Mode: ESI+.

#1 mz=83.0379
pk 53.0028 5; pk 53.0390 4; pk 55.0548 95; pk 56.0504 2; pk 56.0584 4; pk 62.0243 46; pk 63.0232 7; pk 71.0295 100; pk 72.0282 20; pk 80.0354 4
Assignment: Unassigned. The spectrum may be mixed. RT 361 s. Energy setting: 40.

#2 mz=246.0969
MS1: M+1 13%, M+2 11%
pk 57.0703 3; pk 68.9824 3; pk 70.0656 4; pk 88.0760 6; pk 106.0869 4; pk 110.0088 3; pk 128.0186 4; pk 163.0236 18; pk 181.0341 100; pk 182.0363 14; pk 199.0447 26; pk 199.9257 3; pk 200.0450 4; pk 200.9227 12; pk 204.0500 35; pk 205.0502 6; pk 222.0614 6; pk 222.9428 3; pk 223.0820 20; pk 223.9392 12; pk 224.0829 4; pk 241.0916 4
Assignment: Best ion formula, uncertain: C10H16NO6+. The call may need more than this one scan. Much of the strong signal is not assigned to this ion. RT 360 s. Energy setting: 40.

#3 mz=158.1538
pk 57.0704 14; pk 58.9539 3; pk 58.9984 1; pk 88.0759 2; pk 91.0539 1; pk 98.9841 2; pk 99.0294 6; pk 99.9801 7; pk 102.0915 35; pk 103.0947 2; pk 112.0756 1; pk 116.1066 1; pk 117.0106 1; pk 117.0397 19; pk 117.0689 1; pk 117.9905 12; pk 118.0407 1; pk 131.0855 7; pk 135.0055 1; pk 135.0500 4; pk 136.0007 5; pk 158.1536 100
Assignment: Best ion formula, uncertain: C9H20NO+. RT 362 s. Energy setting: 40.

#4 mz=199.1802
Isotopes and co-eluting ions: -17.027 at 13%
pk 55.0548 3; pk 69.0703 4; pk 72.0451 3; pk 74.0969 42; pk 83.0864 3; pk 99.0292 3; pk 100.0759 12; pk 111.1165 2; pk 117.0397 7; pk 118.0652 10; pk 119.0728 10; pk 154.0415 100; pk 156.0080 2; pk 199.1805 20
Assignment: Ion C11H23N2O+, likely [M+H]+ of C11H22N2O; structure open. Much of the strong signal is not assigned to this ion. RT 359 s. Energy setting: 40.

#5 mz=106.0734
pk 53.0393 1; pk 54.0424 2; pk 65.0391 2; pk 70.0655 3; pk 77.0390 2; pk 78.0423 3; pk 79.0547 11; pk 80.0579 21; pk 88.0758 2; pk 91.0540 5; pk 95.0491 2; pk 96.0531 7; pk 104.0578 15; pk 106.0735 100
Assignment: Neutral losses: C2H4 to 78.0423. RT 362 s. Energy setting: 40.

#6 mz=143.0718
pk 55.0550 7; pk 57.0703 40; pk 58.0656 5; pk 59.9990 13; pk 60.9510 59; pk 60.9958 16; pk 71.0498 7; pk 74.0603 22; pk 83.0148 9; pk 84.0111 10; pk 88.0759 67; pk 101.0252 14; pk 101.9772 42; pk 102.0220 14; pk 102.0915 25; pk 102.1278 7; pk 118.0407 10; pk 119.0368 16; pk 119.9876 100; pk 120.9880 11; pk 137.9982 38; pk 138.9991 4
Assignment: Low-mass fragments fit 57.0703 C4H9+. The spectrum may be mixed. RT 357 s. Energy setting: 40.

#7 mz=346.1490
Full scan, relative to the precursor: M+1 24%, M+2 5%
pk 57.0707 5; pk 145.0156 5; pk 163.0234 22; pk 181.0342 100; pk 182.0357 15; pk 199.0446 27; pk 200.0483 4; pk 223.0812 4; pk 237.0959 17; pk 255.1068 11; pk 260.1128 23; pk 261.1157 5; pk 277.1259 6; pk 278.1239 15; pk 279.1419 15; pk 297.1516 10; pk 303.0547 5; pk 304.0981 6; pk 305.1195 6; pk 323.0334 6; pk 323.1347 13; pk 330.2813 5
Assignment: Candidate ion formulas, none certain: C15H24NO8+ 0.74. If right, neutral C15H20O8, [M+NH4]+. If C15H24NO8+: assigned ions: 278.1239 C11H20NO7+, 260.1128 C11H18NO6+, 255.1068 C9H19O8+, 223.0812 C8H15O7+, 199.0446 C5H11O8+, 181.0342 C5H9O7+, 163.0234 C5H7O6+, 57.0707 C4H9+. RT 360 s. Energy setting: 40.

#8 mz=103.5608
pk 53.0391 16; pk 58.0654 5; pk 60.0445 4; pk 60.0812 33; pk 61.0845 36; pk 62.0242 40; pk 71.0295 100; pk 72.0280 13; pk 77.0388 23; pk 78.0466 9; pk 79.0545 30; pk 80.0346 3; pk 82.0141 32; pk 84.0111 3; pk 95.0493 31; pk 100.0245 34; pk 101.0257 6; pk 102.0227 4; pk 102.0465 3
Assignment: Not annotated. The spectrum may be mixed. RT 362 s. Energy setting: 40.

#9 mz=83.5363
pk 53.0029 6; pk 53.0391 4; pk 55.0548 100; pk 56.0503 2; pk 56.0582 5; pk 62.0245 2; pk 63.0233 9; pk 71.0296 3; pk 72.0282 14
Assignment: Unassigned. The spectrum may be mixed. RT 362 s. Energy setting: 40.

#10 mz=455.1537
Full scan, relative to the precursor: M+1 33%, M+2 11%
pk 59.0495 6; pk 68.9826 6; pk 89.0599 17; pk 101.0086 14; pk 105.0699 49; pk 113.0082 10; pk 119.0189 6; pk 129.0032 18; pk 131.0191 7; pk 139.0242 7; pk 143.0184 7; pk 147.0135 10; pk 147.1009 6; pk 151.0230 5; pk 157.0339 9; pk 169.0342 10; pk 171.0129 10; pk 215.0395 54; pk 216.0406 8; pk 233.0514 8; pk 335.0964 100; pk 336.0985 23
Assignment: Low-mass fragments fit 105.0699 C8H9+, 89.0599 C4H9O2+, 59.0495 C3H7O+. RT 362 s. Energy setting: 40.

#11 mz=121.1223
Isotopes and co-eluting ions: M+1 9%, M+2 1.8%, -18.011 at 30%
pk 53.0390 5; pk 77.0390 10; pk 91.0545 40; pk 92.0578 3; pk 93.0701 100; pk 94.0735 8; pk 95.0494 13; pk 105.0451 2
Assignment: No confident match or formula. RT 361 s. Energy setting: 40.

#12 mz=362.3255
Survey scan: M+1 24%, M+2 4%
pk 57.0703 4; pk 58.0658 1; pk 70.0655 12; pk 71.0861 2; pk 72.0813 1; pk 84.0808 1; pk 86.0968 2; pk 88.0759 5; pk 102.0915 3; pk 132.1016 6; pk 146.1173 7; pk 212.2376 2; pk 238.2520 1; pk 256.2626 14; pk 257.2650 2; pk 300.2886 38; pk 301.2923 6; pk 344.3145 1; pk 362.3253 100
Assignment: The ion is C20H44NO4+. RT 362 s. Energy setting: 40.

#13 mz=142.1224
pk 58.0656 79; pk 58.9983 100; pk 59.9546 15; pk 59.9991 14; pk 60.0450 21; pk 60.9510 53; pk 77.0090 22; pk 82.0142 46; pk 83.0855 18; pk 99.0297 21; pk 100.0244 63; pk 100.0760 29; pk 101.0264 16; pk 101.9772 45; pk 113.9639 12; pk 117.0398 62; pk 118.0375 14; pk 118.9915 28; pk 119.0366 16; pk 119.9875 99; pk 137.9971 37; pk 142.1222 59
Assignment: The ion is C8H16NO+. This scan alone may not settle the call. Much of the strong signal is not assigned to this ion. The spectrum may be mixed. RT 356 s. Energy setting: 40.

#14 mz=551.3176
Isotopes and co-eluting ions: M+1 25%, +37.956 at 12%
pk 68.0814 2; pk 73.0286 9 "C3H5O2+"; pk 80.0545 4; pk 80.0980 3; pk 87.0451 5 "C4H7O2+"; pk 89.0602 10 "C4H9O2+"; pk 133.0861 7 "C6H13O3+"; pk 191.0799 3; pk 302.9981 4; pk 303.0785 10; pk 422.7269 3; pk 551.3176 100 "C25H52KO10+ precursor"
Assignment: The ion is C25H52KO10+. This ion alone may not settle the call. RT 356 s. Energy setting: 40.

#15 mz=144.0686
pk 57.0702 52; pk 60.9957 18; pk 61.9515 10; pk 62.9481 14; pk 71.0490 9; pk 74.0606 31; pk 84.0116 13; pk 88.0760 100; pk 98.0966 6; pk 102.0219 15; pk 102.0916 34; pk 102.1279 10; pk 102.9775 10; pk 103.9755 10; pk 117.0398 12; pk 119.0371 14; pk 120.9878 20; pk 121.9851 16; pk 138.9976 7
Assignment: No confident match or formula. The spectrum may be mixed. RT 358 s. Energy setting: 40.

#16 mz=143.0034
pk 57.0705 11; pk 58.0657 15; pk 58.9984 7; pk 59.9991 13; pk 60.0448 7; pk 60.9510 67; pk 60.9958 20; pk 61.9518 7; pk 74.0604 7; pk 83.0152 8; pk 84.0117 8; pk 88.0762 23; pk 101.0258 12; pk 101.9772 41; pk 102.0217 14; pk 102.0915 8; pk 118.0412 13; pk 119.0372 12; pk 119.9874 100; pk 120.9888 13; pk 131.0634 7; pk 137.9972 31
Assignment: No annotation. The spectrum may be mixed. RT 356 s. Energy setting: 40.

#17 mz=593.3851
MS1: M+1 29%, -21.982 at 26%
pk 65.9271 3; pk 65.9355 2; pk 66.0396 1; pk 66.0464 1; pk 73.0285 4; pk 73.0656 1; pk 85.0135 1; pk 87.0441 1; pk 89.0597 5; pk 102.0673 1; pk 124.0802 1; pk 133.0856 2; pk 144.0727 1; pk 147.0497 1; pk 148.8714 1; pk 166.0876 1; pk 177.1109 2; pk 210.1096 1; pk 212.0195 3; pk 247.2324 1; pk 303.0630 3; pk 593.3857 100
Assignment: The ion is C28H58NaO11+. This ion alone may not settle the call. RT 359 s. Energy setting: 40.

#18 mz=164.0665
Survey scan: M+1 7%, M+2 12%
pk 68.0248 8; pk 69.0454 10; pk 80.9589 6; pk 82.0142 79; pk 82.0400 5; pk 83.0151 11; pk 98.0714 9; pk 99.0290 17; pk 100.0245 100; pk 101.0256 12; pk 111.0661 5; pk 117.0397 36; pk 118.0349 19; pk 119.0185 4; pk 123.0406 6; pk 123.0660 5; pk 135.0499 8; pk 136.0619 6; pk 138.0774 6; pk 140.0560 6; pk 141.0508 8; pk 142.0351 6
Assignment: Likely magnesium adduct ion: MgC6H10N3O+. RT 358 s. Energy setting: 40.

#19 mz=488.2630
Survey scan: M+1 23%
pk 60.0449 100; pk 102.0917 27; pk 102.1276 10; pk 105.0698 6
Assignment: Candidate ion formulas, none certain: C27H38NO7+ 0.87. If C27H38NO7+: fragments: 105.0698 C8H9+, 102.1276 C6H16N+, 102.0917 C5H12NO+, 60.0449 C2H6NO+. RT 362 s. Energy setting: 40.

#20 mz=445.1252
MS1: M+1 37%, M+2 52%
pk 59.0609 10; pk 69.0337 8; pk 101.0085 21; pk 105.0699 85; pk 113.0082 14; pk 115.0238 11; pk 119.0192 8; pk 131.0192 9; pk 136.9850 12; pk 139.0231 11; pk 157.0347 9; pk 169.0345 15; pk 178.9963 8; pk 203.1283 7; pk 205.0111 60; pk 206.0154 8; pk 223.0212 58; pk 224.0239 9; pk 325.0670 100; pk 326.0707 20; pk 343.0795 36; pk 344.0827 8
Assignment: Low-mass fragments fit 105.0699 C8H9+, 69.0337 C4H5O+, 59.0609 C2H7N2+. RT 362 s. Energy setting: 40.

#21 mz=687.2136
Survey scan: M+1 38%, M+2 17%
pk 70.0655 18 "C4H8N+"; pk 73.0289 7 "C3H5O2+"; pk 87.0267 8 "C4H7S+"; pk 89.0599 13; pk 91.0544 24 "C7H7+"; pk 100.0393 9 "C4H6NO2+"; pk 114.0372 31 "C5H8NS+"; pk 128.0526 43 "C6H10NS+"; pk 133.0854 6; pk 136.0757 7 "C8H10NO+"; pk 160.0424 100 "C6H10NO2S+"; pk 174.0580 42 "C7H12NO2S+"; pk 176.0695 13; pk 177.1062 8 "C7H17N2OS+"; pk 217.0634 33; pk 220.0420 28; pk 263.1217 8 "C14H19N2OS+"; pk 309.1256 54 "C21H15N3+•"; pk 310.1310 7; pk 335.1055 22; pk 353.1155 85 "C20H21N2S2+"; pk 354.1183 11
Assignment: [M+H]+ of C32H38N4O9S2; a weak lead is CC1(C)SC(C(NC(=O)Cc2ccccc2)C(=O)N2C(C(NC(=O)Cc3ccccc3)C(=O)O)SC(C)(C)C2C(=O)O)NC1C(=O)O or something close to it. RT 360 s. Energy setting: 40.
Candidates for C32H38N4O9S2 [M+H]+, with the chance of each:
  CC1(C)SC(C(NC(=O)Cc2ccccc2)C(=O)N2C(C(NC(=O)Cc3ccccc3)C(=O)O)SC(C)(C)C2C(=O)O)NC1C(=O)O: 0.67
  something else: 0.33

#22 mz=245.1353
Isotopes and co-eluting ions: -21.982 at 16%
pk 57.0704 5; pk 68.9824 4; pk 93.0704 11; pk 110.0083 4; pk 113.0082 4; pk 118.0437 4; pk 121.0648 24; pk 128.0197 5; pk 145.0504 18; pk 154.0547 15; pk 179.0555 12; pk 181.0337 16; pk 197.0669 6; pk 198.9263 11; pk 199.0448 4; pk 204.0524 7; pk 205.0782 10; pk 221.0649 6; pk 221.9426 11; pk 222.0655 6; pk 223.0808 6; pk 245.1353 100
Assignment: Low-mass fragments fit 93.0704 C7H9+, 57.0704 C4H9+. RT 361 s. Energy setting: 40.

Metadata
Source: Homo sapiens
Mass spectrometer: Thermo Orbitrap Exploris 120
Material: whole blood
Method: positive ion mode, C18
Sample metadata: chromatography: Reversed phase; ACQUITY UPLC BEH C18 (100 x 2.1mm,1.7um)
Study: Metabolomics characterization of blood samples from patients with maple syrup urine disease (MSUD) in comparison to healthy controls
Repository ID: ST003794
